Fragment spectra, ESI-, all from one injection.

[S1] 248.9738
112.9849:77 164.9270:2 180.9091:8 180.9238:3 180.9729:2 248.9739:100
Reads as inorganic or metal-containing ion. A better scan would help confirm this. Estimated probability 0.78. The spectrum may be mixed. Elutes at 1.2 min. Energy setting: 25.

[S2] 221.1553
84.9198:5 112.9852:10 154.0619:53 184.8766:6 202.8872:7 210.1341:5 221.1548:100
The ion is C14H21O2-. Possibly formed in the source. Elutes at 1.2 min. Energy setting: 25.

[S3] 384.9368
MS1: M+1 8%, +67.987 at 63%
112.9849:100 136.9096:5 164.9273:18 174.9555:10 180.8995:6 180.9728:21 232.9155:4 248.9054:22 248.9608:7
Reads as inorganic or metal-containing ion. Estimated probability 0.80. Elutes at 1.2 min. Energy setting: 25.

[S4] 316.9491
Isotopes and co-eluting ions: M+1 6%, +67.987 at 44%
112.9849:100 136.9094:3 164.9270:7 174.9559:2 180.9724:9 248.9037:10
Reads as inorganic or metal-containing ion. Estimated probability 0.80. Elutes at 1.2 min. Energy setting: 25.

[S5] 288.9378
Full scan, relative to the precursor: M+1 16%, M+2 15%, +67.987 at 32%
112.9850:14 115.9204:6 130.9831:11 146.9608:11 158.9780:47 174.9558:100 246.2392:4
Reads as inorganic or metal-containing ion. Estimated probability 0.80. Elutes at 1.2 min. Energy setting: 25.

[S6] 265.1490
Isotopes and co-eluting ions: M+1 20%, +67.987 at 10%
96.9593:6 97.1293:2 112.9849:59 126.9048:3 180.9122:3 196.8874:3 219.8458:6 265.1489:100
Tentative composition C12H25O4S-. Elutes at 1.2 min. Energy setting: 25.

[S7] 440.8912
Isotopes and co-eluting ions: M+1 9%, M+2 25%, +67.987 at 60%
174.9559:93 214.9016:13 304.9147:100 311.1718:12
Reads as inorganic or metal-containing ion. Estimated probability 0.80. Elutes at 1.2 min. Energy setting: 25.

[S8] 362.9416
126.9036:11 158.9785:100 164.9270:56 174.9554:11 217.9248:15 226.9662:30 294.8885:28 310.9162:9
Reads as inorganic or metal-containing ion. Estimated probability 0.80. The spectrum may be mixed. Elutes at 1.3 min. Energy setting: 25.

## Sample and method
Organism or sample type: Homo sapiens
MS platform: ABI Sciex 6600 TripleTOF
Preparation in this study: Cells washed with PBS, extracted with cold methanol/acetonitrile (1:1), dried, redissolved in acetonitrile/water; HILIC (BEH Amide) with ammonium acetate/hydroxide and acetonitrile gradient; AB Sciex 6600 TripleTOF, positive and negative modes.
Material: Cultured cells
Strain: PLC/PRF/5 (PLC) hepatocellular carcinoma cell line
Genotype: circLARP2 knockout
This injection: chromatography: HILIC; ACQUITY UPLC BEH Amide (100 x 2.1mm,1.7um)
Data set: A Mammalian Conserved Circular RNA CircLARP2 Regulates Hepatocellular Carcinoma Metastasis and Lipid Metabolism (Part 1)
